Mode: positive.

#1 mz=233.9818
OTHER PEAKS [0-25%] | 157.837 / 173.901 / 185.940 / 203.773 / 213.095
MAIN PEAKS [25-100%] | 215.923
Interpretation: Reads as inorganic or metal-containing ion. Estimated probability 0.65. Observed at 105.2 min. Collision energy 35.

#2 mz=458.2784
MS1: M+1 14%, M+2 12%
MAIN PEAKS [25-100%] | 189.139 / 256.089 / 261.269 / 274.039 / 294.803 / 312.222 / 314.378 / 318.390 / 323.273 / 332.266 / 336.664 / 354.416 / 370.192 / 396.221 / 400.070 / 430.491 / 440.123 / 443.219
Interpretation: Losses from the precursor: C6H10O4 to 312.222. Observed at 103.5 min. Collision energy 35.

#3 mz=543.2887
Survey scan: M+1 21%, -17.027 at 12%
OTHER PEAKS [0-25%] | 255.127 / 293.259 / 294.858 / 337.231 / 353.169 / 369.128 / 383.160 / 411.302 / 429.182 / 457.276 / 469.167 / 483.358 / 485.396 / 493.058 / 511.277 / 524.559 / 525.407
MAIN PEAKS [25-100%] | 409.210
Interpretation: Formula candidates: C30H43N2O5S+ 0.23. Observed at 104.8 min. Collision energy 35.

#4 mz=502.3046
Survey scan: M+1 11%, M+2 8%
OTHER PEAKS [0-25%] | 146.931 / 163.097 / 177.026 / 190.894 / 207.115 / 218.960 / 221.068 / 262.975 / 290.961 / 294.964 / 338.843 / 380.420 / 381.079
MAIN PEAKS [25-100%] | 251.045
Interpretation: Formula candidates: C22H50NO7P2+ 0.20. Observed at 103.1 min. Collision energy 35.

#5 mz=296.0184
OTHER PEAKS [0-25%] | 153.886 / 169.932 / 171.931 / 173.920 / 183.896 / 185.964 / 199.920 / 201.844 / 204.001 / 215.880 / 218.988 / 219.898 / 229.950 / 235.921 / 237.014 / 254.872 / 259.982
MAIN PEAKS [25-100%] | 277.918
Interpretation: Reads as inorganic or metal-containing ion. Estimated probability 0.65. Observed at 105.2 min. Collision energy 35.

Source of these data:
Listed for the study as a whole: Petroselinum crispum, blank sample
MS platform: LTQ-FT (Thermo Fisher Scientific)
Run details: treatment: greenhouse grown, 15N labeled; cultivar: Paramount; tissue: shoot; organism: Petroselinum crispum
Dataset: LC-MS analysis of parsley
